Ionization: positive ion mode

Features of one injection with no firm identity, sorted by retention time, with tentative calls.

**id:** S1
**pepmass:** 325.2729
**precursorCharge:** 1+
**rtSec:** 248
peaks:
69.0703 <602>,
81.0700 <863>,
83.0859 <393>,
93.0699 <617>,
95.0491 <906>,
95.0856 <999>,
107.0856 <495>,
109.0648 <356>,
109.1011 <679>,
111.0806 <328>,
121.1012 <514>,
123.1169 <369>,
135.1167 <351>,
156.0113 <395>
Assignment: Low-mass fragments fit 135.1167 C10H15+, 123.1169 C9H15+, 121.1012 C9H13+, 111.0806 C7H11O+, 109.1011 C8H13+, 107.0856 C8H11+, 95.0856 C7H11+, 93.0699 C7H9+, 83.0859 C6H11+, 81.0700 C6H9+, 69.0703 C5H9+.

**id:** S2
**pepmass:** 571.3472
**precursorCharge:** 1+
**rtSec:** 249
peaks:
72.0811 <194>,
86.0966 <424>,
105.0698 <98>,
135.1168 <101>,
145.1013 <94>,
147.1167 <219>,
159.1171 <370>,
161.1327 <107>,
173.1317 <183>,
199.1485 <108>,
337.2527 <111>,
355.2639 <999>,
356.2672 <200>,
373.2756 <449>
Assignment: Low-mass fragments fit 173.1317 C13H17+, 161.1327 C12H17+, 159.1171 C12H15+, 147.1167 C11H15+, 145.1013 C11H13+, 135.1168 C10H15+, 105.0698 C8H9+, 86.0966 C5H12N+, 72.0811 C4H10N+.

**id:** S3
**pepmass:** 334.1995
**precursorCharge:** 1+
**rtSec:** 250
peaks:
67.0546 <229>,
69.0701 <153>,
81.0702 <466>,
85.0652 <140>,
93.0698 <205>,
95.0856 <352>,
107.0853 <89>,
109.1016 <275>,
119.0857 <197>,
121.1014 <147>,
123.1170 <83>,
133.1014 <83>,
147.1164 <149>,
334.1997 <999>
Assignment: Low-mass fragments fit 147.1164 C11H15+, 133.1014 C10H13+, 123.1170 C9H15+, 121.1014 C9H13+, 119.0857 C9H11+, 109.1016 C8H13+, 107.0853 C8H11+, 95.0856 C7H11+, 93.0698 C7H9+, 85.0652 C5H9O+, 81.0702 C6H9+, 69.0701 C5H9+, 67.0546 C5H7+. Ranked ion formulas (unconfirmed): C19H28NO4+ (score 0.41, explains 96%). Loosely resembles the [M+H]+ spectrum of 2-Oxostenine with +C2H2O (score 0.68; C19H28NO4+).

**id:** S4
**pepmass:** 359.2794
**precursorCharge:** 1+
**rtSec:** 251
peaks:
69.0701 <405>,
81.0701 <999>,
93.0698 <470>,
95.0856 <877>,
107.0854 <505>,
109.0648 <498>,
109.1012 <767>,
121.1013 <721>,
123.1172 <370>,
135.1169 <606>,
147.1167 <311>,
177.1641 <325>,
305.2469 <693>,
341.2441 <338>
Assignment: Mass differences fit 3 H2O to 305.2469. Low-mass fragments fit 147.1167 C11H15+, 135.1169 C10H15+, 123.1172 C9H15+, 121.1013 C9H13+, 109.1012 C8H13+, 107.0854 C8H11+, 95.0856 C7H11+, 93.0698 C7H9+, 81.0701 C6H9+, 69.0701 C5H9+.

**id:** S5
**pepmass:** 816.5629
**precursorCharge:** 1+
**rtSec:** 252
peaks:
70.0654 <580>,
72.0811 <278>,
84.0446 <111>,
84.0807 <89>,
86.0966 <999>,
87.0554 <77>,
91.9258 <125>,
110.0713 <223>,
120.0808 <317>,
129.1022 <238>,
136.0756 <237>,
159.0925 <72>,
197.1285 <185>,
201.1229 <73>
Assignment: Low-mass fragments fit 120.0808 C8H10N+, 110.0713 C5H8N3+, 87.0554 C3H7N2O+, 86.0966 C5H12N+, 84.0807 C5H10N+, 84.0446 C4H6NO+, 72.0811 C4H10N+, 70.0654 C4H8N+.

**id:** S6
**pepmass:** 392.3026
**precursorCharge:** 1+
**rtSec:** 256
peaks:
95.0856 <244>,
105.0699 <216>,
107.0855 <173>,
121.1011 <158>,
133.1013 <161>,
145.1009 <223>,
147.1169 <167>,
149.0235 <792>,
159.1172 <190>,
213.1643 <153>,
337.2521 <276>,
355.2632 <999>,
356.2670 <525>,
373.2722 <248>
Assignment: Low-mass fragments fit 159.1172 C12H15+, 147.1169 C11H15+, 145.1009 C11H13+, 133.1013 C10H13+, 121.1011 C9H13+, 107.0855 C8H11+, 105.0699 C8H9+, 95.0856 C7H11+.

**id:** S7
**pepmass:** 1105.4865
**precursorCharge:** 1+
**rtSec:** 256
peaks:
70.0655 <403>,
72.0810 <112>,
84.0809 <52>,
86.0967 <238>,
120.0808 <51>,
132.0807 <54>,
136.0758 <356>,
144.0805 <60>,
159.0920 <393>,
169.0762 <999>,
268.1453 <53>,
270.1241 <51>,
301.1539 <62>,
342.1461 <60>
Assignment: Low-mass fragments fit 159.0920 C10H11N2+, 144.0805 C10H10N+, 136.0758 C8H10NO+, 132.0807 C9H10N+, 120.0808 C8H10N+, 86.0967 C5H12N+, 84.0809 C5H10N+, 72.0810 C4H10N+, 70.0655 C4H8N+.

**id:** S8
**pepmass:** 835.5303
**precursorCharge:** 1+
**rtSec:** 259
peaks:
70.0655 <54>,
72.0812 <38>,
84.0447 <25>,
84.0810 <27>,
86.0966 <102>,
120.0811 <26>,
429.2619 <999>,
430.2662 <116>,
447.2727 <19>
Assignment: Low-mass fragments fit 86.0966 C5H12N+, 70.0655 C4H8N+.

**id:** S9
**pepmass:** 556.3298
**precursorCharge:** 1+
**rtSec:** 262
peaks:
95.0857 <437> [C7H11+],
109.1013 <336> [C8H13+],
126.0220 <999> [C2H8NO3S+],
159.1169 <383> [C12H15+],
161.1328 <375> [C12H17+],
253.1958 <450> [C19H25+],
269.1890 <314> [C19H25O+],
349.2890 <268> [C26H37+],
353.2461 <255>,
367.3003 <270> [C26H39O+ (loss of C3H11NO6S)],
377.2842 <713> [C27H37O+ (loss of C2H13NO6S)],
395.2950 <422> [C27H39O2+ (loss of C2H11NO5S)],
502.3003 <510> [C29H44NO4S+ (loss of 3 H2O)],
520.3087 <489> [C29H46NO5S+ (loss of 2 H2O)]
Assignment: Likely formula C29H49NO7S ([M+H]+, ion C29H50NO7S+). Class: Steroids and steroid derivatives. (p = 0.84)

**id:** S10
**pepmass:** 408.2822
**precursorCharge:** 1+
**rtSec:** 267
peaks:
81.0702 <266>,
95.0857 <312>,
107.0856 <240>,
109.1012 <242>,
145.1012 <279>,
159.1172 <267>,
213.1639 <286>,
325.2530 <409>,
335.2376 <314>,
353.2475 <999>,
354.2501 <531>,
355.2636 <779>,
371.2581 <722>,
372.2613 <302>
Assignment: Ion formula probably C24H39O5+. What was isolated is the M+1 isotope of that ion. (p = 0.72)

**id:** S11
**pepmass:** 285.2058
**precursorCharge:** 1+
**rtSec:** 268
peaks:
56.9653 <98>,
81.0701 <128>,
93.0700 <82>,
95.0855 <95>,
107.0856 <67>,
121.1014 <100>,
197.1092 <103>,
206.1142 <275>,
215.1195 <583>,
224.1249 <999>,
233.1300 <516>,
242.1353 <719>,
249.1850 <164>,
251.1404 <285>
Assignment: Ion formula probably C16H29O4+. Some main peaks are unassigned, so the spectrum may be mixed.

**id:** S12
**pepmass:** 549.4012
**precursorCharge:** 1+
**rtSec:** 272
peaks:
70.0656 <44> [C4H8N+],
81.0701 <28> [C6H9+],
95.0859 <34> [C7H11+],
115.0868 <42> [C5H11N2O+],
116.0710 <29> [C5H10NO2+],
140.0684 <158> [C5H8N4O+•],
158.0931 <73> [C6H12N3O2+],
175.1196 <112> [C6H15N4O2+],
399.3278 <31> [C27H43O2+ (loss of C3H10N4O3)],
427.1942 <29>,
445.2043 <59>,
463.2172 <31>,
531.3907 <33> [C30H51N4O4+ (loss of H2O)],
549.4026 <999> [precursor]
Assignment: [M+H]+ of C30H52N4O5; probably Arg-UDCA, CC(CCC(=O)NC(CCCNC(=N)N)C(=O)O)C1CCC2C3C(O)CC4CC(O)CCC4(C)C3CCC12C or a near isomer. Class: Steroids and steroid derivatives. (p = 0.83)

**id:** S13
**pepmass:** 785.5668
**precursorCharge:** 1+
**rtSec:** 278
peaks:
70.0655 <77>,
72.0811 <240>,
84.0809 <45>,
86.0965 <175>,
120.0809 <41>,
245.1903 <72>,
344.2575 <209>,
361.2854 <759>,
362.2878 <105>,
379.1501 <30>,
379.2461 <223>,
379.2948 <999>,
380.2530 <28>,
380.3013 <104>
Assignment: Low-mass fragments fit 86.0965 C5H12N+, 72.0811 C4H10N+, 70.0655 C4H8N+.

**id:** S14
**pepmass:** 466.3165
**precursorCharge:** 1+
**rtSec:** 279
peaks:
59.0609 <177>,
81.0700 <156> [C6H9+],
93.0700 <180> [C7H9+],
95.0856 <223> [C7H11+],
107.0854 <168> [C8H11+],
126.0220 <257>,
147.1168 <206> [C11H15+],
271.1699 <171>,
317.2270 <182> [C24H29+ (loss of C2H15NO6)],
335.2367 <365> [C24H31O+ (loss of C2H13NO5)],
353.2479 <999> [C24H33O2+ (loss of C2H11NO4)],
371.2582 <340> [C24H35O3+ (loss of C2H9NO3)],
389.2705 <216> [C24H37O4+ (loss of C2H7NO2)],
413.3034 <180>
Assignment: Ion formula probably C26H44NO6+. (p = 0.72)

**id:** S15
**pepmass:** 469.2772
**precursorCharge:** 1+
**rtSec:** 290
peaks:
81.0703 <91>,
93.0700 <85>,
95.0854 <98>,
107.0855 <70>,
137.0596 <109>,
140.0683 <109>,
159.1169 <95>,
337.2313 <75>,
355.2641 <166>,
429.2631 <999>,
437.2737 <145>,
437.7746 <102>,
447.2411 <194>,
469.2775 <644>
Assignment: Low-mass fragments fit 159.1169 C12H15+, 107.0855 C8H11+, 95.0854 C7H11+, 93.0700 C7H9+, 81.0703 C6H9+.

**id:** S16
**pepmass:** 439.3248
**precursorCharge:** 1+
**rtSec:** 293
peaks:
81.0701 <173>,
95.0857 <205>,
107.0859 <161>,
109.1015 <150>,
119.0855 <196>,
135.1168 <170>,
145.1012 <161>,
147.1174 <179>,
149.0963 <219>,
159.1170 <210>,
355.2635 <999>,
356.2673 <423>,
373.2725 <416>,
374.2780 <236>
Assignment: Low-mass fragments fit 159.1170 C12H15+, 149.0963 C10H13O+, 147.1174 C11H15+, 145.1012 C11H13+, 135.1168 C10H15+, 119.0855 C9H11+, 109.1015 C8H13+, 107.0859 C8H11+, 95.0857 C7H11+, 81.0701 C6H9+.

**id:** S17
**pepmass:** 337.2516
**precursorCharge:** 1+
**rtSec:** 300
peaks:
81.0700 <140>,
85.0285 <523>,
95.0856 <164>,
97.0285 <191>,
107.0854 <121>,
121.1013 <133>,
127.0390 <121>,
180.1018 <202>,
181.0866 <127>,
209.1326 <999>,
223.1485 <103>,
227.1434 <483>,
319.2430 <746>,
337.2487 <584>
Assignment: Low-mass fragments fit 121.1013 C9H13+, 107.0854 C8H11+, 97.0285 C5H5O2+, 95.0856 C7H11+, 85.0285 C4H5O2+, 81.0700 C6H9+.

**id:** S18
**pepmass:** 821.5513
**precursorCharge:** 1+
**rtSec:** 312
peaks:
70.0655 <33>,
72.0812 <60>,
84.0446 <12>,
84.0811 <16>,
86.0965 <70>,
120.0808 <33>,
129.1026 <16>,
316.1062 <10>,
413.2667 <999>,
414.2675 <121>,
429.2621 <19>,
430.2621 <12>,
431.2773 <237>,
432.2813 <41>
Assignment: Ion formula probably C48H78NaO9+. This scan alone may not settle the call. (p = 0.69).
Ranked candidates for C48H78O9 [M+Na]+: CC(CCC(=O)OC(=O)CCC(C)C1CCC2C3C(O)CC4CC(O)CCC4(C)C3CC(O)C12C)C1CCC2C3C(O)CC4CC(O)CCC4(C)C3CC(O)C12C: 0.22; CC(CCC(=O)OC1CCC2(C)C(C1)CC(O)C1C2CC(O)C2(C)C(C(C)CCC(=O)O)CCC12)C1CCC2C3C(O)CC4CC(O)CCC4(C)C3CC(O)C12C: 0.07; other: 0.71

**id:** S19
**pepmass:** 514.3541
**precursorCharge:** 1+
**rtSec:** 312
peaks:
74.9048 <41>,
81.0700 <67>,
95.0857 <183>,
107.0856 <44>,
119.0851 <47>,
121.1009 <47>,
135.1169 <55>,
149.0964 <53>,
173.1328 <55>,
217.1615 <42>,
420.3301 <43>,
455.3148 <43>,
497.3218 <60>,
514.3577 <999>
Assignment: Low-mass fragments fit 173.1328 C13H17+, 149.0964 C10H13O+, 135.1169 C10H15+, 121.1009 C9H13+, 119.0851 C9H11+, 107.0856 C8H11+, 95.0857 C7H11+, 81.0700 C6H9+.

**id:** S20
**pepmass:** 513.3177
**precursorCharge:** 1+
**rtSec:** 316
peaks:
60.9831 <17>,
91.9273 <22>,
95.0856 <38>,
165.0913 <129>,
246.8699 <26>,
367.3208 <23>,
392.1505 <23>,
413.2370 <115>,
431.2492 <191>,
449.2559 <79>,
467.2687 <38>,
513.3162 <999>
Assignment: Ion formula C29H46NaO6+; adduct and structure open. This scan alone may not settle the call.

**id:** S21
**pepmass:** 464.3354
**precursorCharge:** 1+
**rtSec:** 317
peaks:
81.0699 <108> [C6H9+],
90.0552 <265> [C3H8NO2+],
95.0856 <212> [C7H11+],
107.0105 <83> [C4H4NaO2+],
109.1010 <82> [C8H13+],
126.0220 <106>,
135.1168 <104> [C10H15+],
145.1016 <112> [C11H13+],
147.1172 <115> [C11H15+],
161.1326 <97> [C12H17+],
339.2683 <242> [C24H35O+ (loss of CH12NNaO4)],
405.2618 <999> [C22H38NaO5+ (loss of C3H9N)],
406.2647 <97>,
428.3156 <339>
Assignment: Tentatively the lipid CAR 18:1;O (C25H47NO5, [M+Na]+). Another ion of the same compound would help confirm this. (p = 0.68)

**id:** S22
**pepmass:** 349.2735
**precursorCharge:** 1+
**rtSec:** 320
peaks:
67.0546 <58> [C5H7+],
69.0702 <49> [C5H9+],
81.0700 <75> [C6H9+],
93.0699 <30> [C7H9+],
95.0856 <86> [C7H11+],
107.0853 <29> [C8H11+],
109.1011 <44> [C8H13+],
123.0805 <277> [C8H11O+],
137.0963 <29> [C9H13O+],
149.1329 <66> [C11H17+],
179.1432 <377> [C12H19O+ (loss of C10H18O2)],
293.2104 <231> [C18H29O3+ (loss of C4H8)],
331.2628 <49> [C22H35O2+ (loss of H2O)],
349.2740 <999> [precursor]
Assignment: [M+H]+ of C22H36O3; a weak lead is 12,15-Epoxy-13,14-dimethyleicosa-10,12,14-trienoic acid, CCCCCc1oc(C=CCCCCCCCCC(=O)O)c(C)c1C or something close to it. (p = 0.53).
Ranked candidates for C22H36O3 [M+H]+: 12,15-Epoxy-13,14-dimethyleicosa-10,12,14-trienoic acid, CCCCCc1oc(C=CCCCCCCCCC(=O)O)c(C)c1C: 0.53; other: 0.47

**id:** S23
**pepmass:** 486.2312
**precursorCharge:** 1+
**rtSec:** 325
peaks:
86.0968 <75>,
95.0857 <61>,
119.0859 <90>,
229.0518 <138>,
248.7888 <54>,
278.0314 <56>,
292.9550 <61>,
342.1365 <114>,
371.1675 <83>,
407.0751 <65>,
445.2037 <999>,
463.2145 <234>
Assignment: Ranked ion formulas (unconfirmed): C27H36NO5S+ (score 0.65, explains 66%). If C27H36NO5S+: peaks explained: 445.2037 C25H33O5S+, 371.1675 C22H27O3S+, 342.1365 C16H24NO5S+, 119.0859 C9H11+, 95.0857 C7H11+, 86.0968 C5H12N+.

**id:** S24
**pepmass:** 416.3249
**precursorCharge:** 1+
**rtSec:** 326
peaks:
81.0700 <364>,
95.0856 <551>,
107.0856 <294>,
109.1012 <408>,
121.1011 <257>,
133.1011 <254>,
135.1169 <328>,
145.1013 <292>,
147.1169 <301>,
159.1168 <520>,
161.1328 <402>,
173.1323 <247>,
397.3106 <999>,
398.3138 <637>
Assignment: Mass differences fit H2O to 398.3138. Low-mass fragments fit 173.1323 C13H17+, 161.1328 C12H17+, 159.1168 C12H15+, 147.1169 C11H15+, 145.1013 C11H13+, 135.1169 C10H15+, 133.1011 C10H13+, 121.1011 C9H13+, 109.1012 C8H13+, 107.0856 C8H11+, 95.0856 C7H11+, 81.0700 C6H9+.

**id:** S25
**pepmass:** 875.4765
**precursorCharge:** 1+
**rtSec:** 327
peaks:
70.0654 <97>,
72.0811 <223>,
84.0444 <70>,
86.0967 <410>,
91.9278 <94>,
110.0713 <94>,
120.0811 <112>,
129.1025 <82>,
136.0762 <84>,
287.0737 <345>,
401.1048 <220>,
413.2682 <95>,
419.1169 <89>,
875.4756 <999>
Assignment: Low-mass fragments fit 136.0762 C8H10NO+, 129.1025 C6H13N2O+, 120.0811 C8H10N+, 110.0713 C5H8N3+, 86.0967 C5H12N+, 84.0444 C4H6NO+, 72.0811 C4H10N+, 70.0654 C4H8N+.

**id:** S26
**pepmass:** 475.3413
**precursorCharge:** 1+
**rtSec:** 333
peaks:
81.0699 <137> [C6H9+],
95.0856 <487> [C7H11+],
107.0855 <276> [C8H11+],
109.1014 <324> [C8H13+],
119.0853 <582> [C9H11+],
121.1011 <165> [C9H13+],
135.0807 <144> [C9H11O+],
135.1168 <135> [C10H15+],
149.0962 <999> [C10H13O+],
149.1322 <146> [C11H17+],
159.1178 <110> [C12H15+],
177.1635 <179> [C13H21+],
189.1276 <367> [C13H17O+],
447.2433 <414>
Assignment: Ion formula probably C29H47O5+. (p = 0.78)

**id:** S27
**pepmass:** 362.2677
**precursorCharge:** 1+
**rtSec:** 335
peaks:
67.0546 <69> [C5H7+],
72.0808 <55>,
81.0702 <120> [C6H9+],
90.9768 <75>,
95.0855 <105> [C7H11+],
97.1015 <71> [C7H13+],
103.1275 <63>,
105.0689 <53>,
135.1173 <56> [C10H15+],
167.0174 <55>,
281.3055 <62>,
362.2699 <999> [precursor]
Assignment: Ion formula probably C22H36NO3+. (p = 0.71)

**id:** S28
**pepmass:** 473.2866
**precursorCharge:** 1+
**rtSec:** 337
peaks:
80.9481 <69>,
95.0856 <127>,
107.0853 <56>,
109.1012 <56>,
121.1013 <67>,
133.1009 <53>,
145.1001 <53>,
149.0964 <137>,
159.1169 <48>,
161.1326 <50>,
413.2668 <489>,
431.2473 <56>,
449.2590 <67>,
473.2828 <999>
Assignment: Mass differences fit C2H4O2 to 413.2668. Low-mass fragments fit 161.1326 C12H17+, 159.1169 C12H15+, 149.0964 C10H13O+, 133.1009 C10H13+, 121.1013 C9H13+, 109.1012 C8H13+, 107.0853 C8H11+, 95.0856 C7H11+. Ranked ion formulas (unconfirmed): C21H46O9P+ (score 0.11, explains 74%).

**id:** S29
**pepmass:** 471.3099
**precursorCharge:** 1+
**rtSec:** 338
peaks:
95.0855 <276> [C7H11+],
109.1014 <193> [C8H13+],
121.1014 <181> [C9H13+],
133.1012 <163> [C10H13+],
145.1016 <211> [C11H13+],
147.1173 <200> [C11H15+],
149.1328 <158> [C11H17+],
159.1170 <184> [C12H15+],
173.1331 <240> [C13H17+],
175.1486 <161> [C13H19+],
187.1487 <146> [C14H19+],
431.2466 <287>,
449.2572 <588>,
471.3092 <999> [precursor]
Assignment: Likely formula C27H44O5 ([M+Na]+, ion C27H44NaO5+). This scan alone may not settle the call. (p = 0.74).
Ranked candidates for C27H44O5 [M+Na]+: 2-Deoxyecdysone, CC(C(O)CCC(C)(C)O)C1CCC2(O)C3=CC(=O)C4CC(O)CCC4(C)C3CCC12C: 0.11; other: 0.89
